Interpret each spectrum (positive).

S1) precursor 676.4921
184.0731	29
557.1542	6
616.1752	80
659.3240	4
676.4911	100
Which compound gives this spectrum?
The ion is C36H71NO8P+. tR 4.8 min.

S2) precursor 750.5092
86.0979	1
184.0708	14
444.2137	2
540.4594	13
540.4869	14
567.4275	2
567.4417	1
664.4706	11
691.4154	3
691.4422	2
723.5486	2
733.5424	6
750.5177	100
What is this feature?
Mass differences fit C3H9N to 691.4422. Small ions: 86.0979 C5H12N+. tR 5.3 min.

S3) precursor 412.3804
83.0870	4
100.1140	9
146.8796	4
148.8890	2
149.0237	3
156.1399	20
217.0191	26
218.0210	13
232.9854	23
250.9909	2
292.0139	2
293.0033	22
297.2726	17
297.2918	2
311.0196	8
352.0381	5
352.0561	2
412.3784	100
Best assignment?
Small ions: 156.1399 C9H18NO+, 83.0870 C6H11+. tR 5.4 min.

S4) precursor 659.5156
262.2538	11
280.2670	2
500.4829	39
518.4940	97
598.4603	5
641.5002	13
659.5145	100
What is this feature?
Tentative composition C36H72N2O6P+. This scan alone may not settle the call. tR 5.5 min.
Peak assignments: 659.5145 precursor; 641.5002 C36H70N2O5P+ (loss of H2O); 598.4603 C34H65NO5P+ (loss of C2H7NO); 518.4940 C34H64NO2+; 500.4829 C34H62NO+; 262.2538 C18H32N+

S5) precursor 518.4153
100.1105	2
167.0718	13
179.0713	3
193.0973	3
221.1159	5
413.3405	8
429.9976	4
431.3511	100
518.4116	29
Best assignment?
Ranked ion formulas (unconfirmed): C27H56N3O6+ (86% of fragment height). tR 5.5 min.

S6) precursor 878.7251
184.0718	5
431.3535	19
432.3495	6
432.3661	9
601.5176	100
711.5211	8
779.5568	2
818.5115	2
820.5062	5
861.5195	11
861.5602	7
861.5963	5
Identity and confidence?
Tentative composition C56H96NO6+. This ion alone may not settle the call. tR 5.6 min.
Peak assignments: 601.5176 C39H69O4+; 432.3661 C31H46N+; 432.3495 C27H46NO3+; 431.3535 C28H47O3+

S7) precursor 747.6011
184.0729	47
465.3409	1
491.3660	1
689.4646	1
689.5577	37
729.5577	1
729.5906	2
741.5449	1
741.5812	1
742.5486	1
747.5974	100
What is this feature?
Ranked ion formulas (unconfirmed): C41H84N2O7P+ (65% of fragment height). tR 5.6 min.

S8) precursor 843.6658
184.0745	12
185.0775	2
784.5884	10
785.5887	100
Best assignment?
Tentative composition C48H93NO8P+. What was isolated is the M+1 isotope of that ion. tR 6.5 min.

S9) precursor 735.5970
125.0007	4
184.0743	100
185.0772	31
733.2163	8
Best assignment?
A weak lead: SM 35:0;O3, C40H83N2O7P, [M+H]+. tR 6.6 min.
Peak assignments: 184.0743 C5H15NO4P+; 125.0007 C2H6O4P+

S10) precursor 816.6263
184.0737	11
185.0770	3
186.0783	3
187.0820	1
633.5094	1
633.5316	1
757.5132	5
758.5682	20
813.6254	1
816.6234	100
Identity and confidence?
Tentative composition C47H88NNaO6P+. This ion alone may not settle the call. tR 7.2 min.

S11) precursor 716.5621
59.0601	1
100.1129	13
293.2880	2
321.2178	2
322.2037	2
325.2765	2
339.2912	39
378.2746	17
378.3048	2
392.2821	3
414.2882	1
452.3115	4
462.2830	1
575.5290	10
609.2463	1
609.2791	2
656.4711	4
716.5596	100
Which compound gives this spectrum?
Tentative composition C40H79NO7P+. This scan alone may not settle the call. tR 7.5 min.
Peak assignments: 716.5596 precursor; 392.2821 C23H38NO4+; 339.2912 C21H39O3+; 325.2765 C20H37O3+; 321.2178 C16H34O4P+; 100.1129 C6H14N+

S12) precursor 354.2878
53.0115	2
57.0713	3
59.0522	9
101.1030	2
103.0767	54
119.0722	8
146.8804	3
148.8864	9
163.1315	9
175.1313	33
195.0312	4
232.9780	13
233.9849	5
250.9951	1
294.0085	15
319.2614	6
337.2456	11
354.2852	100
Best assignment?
Small ions: 103.0767 C5H11O2+, 57.0713 C4H9+. tR 7.5 min.

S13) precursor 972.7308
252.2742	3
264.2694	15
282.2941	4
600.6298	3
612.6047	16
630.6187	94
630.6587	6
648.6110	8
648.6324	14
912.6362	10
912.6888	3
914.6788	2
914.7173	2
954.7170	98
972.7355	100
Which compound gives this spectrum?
The ion is C54H102NO13+. Class: Sphingolipids. tR 7.7 min.
Peak assignments: 972.7355 precursor; 648.6324 C42H82NO3+; 630.6587 C43H84NO+; 630.6187 C42H80NO2+; 264.2694 C18H34N+

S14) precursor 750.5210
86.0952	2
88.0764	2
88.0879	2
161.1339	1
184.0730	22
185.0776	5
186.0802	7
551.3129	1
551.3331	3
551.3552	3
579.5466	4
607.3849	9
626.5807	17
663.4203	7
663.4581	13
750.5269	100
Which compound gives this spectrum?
Small ions: 88.0879 C3H10N3+, 88.0764 C4H10NO+. tR 7.8 min.

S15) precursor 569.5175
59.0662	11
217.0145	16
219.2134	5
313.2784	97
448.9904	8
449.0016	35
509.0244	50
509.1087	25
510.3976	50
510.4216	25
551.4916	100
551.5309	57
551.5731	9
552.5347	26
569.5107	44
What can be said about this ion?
The ion is C35H69O5+. This scan alone may not settle the call. Some main peaks are unassigned, so the spectrum may be mixed. tR 8.0 min.

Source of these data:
Sample origin: Homo sapiens
Study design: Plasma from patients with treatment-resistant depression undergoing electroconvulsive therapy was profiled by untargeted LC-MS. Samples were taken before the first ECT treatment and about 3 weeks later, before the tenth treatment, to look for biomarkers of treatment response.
This injection: time: about 3 weeks, before tenth ECT; material: blood plasma; method: QTOF positive mode; treatment: electroconvulsive therapy; clinical group: treatment-resistant depression
Project: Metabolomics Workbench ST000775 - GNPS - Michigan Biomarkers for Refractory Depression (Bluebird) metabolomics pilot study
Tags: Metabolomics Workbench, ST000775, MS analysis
